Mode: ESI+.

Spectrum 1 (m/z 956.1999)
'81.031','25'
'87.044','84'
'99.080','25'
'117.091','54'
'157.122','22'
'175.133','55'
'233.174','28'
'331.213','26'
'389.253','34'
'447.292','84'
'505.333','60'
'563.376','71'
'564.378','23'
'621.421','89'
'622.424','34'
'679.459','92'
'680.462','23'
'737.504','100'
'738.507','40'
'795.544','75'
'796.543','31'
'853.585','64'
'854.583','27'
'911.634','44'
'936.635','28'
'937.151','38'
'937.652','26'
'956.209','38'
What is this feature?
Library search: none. Formula: undetermined. Low-mass fragments fit 117.091 C6H13O2+, 87.044 C4H7O2+. tR 9.9 min.

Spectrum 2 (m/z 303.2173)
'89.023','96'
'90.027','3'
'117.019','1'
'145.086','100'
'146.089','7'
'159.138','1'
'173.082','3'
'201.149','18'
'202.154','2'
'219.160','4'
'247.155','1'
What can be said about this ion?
Likely dibutyl 2-butoxybutanedioate, CCCCOC(=O)CC(OCCCC)C(=O)OCCCC (C16H30O5, [M+H]+). (p = 0.72). tR 6.6 min.
Annotated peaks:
- 89.023 C3H5O3+
- 145.086 C7H13O3+
- 201.149 C11H21O3+
Possible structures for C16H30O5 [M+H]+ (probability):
- dibutyl 2-butoxybutanedioate, CCCCOC(=O)CC(OCCCC)C(=O)OCCCC 0.72
- bis(2-methylpropyl) 2-(2-methylpropoxy)butanedioate, CC(C)COC(=O)CC(OCC(C)C)C(=O)OCC(C)C 0.03
- something else 0.25

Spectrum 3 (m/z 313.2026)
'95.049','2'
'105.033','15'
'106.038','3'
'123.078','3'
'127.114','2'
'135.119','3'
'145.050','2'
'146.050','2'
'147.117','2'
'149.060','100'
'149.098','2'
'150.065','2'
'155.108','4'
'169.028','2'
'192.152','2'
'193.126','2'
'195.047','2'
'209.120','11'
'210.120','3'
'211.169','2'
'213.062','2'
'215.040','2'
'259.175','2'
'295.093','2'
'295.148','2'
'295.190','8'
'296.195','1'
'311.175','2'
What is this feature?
Likely formula C17H28O5 ([M+H]+, ion C17H29O5+). (p = 0.74). tR 3.7 min.
Annotated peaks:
- 105.033 C7H5O+
- 149.060 C9H9O2+
- 295.190 C17H27O4+ loss of H2O

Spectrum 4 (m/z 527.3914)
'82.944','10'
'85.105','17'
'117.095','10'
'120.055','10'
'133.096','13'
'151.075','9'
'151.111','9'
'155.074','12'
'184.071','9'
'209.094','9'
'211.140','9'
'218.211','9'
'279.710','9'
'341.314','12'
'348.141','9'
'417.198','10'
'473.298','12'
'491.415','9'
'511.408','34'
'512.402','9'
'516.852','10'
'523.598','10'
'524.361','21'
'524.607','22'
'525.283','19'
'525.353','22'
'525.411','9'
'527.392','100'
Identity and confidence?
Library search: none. Formula: undetermined. Precursor loses HCl to 491.415. Low-mass fragments fit 120.055 C6H6N3+. tR 8.1 min.

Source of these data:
Organism or sample type: Homo sapiens
Instrument: maXis
Material: feces
Dataset: Danone fermentation study
Tags: fecal, fermentation, fermented foods
